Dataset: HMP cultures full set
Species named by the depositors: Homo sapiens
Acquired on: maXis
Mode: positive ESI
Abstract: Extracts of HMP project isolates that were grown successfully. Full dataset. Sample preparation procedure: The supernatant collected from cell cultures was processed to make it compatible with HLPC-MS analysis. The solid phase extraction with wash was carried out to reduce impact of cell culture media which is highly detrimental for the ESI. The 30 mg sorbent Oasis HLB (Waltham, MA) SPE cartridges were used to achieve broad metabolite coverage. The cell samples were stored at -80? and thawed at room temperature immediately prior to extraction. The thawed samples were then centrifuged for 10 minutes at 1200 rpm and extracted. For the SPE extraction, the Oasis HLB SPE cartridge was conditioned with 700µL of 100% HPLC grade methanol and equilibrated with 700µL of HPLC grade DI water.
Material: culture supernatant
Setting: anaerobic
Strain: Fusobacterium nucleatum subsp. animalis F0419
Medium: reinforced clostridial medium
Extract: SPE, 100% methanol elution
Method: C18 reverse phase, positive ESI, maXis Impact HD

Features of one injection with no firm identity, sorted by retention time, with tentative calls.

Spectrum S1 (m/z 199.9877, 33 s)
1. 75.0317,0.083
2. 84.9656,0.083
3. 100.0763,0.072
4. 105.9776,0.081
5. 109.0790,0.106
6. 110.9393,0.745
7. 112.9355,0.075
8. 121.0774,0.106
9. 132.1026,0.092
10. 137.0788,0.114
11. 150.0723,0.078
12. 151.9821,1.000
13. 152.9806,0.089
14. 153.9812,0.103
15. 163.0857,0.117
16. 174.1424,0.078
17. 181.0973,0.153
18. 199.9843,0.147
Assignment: Unassigned.

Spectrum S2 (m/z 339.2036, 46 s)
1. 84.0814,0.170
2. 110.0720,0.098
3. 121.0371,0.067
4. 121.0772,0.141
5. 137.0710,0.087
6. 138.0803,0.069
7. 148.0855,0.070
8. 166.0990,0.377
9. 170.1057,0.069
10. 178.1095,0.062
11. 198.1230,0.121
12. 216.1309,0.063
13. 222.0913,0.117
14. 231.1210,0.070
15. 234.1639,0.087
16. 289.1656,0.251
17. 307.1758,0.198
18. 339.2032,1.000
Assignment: Low-mass fragments fit 84.0814 C5H10N+.

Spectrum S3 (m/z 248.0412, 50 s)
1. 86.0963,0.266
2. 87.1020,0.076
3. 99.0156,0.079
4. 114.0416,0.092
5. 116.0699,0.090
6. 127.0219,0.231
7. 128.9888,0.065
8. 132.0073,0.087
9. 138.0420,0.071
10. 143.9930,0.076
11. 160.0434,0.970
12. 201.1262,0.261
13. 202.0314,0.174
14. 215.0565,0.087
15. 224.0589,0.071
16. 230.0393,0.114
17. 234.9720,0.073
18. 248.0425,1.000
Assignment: Ion formula probably C9H14NO3S2+.
Candidates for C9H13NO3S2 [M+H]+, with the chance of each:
- CC1(C)SC2C(CS)C(=O)N2C1C(=O)O 0.28
- CSC1C(=O)N2C1SC(C)(C)C2C(=O)O 0.04
- none of these 0.68
Fragment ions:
- 248.0425 C9H14NO3S2+ precursor
- 160.0434 C6H10NO2S+ (C3H4OS lost)
- 143.9930 C5H6NS2+
- 127.0219 C6H7OS+
- 116.0699 C5H10NO2+
- 86.0963 C5H12N+

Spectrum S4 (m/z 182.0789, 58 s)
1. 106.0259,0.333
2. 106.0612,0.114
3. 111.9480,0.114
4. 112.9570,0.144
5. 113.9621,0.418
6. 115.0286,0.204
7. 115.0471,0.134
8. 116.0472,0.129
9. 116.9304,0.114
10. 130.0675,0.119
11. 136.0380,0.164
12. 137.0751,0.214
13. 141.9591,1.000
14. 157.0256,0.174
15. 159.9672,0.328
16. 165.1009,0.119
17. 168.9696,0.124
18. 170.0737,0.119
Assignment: Ion formula probably C7H13NNaO3+. Another ion of the same compound would help confirm this. Much of the strong signal is not assigned to this ion.

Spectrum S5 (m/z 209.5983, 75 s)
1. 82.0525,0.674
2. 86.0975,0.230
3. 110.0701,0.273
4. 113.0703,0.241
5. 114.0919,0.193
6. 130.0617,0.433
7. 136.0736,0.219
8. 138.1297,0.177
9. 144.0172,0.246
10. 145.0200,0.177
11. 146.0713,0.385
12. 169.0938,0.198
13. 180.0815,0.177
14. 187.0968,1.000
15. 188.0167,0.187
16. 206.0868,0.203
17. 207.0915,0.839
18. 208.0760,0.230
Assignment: No confident match or formula.

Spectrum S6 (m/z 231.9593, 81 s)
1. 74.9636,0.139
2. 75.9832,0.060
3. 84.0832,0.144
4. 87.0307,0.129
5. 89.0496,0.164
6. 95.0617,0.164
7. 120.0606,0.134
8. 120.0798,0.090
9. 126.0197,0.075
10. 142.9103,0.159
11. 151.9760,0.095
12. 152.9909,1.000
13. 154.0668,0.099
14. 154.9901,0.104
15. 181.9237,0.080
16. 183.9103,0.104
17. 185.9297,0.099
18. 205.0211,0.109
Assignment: Not annotated.

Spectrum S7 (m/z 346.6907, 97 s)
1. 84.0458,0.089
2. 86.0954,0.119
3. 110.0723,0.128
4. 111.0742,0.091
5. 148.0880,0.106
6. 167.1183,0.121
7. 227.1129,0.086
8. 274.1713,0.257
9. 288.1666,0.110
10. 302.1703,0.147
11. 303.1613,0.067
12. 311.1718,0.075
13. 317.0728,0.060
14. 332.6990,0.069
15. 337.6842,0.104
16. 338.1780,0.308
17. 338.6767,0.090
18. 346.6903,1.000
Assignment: Low-mass fragments fit 86.0954 C5H12N+, 84.0458 C4H6NO+.

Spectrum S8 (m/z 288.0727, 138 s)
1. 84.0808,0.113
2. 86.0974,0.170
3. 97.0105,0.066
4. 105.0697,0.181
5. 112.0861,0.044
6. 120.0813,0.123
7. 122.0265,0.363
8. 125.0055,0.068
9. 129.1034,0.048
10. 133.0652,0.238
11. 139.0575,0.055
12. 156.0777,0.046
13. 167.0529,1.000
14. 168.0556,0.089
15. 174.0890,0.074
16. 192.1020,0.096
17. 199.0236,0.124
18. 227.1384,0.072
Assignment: Candidate ion formulas, none certain: C12H18NO3S2+, score 0.23. Low-mass fragments fit 105.0697 C8H9+, 86.0974 C5H12N+, 84.0808 C5H10N+.

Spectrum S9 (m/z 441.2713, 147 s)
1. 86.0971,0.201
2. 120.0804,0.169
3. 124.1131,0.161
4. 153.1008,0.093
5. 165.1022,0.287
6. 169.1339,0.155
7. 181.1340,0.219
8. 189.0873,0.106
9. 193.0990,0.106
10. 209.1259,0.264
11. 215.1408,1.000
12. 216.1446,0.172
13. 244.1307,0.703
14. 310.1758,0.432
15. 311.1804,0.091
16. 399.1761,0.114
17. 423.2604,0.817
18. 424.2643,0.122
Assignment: Candidate ion formulas, none certain: C24H38N2NaO4+, score 0.12. Mass differences fit H2O to 423.2604. Low-mass fragments fit 124.1131 C8H14N+, 86.0971 C5H12N+.

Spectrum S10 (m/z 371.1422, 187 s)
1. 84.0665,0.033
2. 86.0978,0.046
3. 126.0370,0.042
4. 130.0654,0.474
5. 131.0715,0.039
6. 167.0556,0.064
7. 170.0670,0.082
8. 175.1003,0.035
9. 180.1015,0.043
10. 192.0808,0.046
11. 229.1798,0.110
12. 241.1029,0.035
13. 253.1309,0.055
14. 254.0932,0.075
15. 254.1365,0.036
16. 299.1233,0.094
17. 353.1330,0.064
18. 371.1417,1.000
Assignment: Mass differences fit H2O to 353.1330. Low-mass fragments fit 130.0654 C9H8N+, 86.0978 C5H12N+.

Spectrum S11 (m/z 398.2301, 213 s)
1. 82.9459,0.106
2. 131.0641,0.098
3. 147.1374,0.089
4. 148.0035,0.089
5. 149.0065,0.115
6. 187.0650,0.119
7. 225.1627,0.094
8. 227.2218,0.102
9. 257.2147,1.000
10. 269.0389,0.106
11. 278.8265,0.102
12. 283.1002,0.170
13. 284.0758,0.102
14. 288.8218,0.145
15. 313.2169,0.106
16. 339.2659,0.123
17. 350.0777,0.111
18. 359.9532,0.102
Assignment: Ion formula probably C17H37NO7P+. Much of the strong signal is not assigned to this ion.
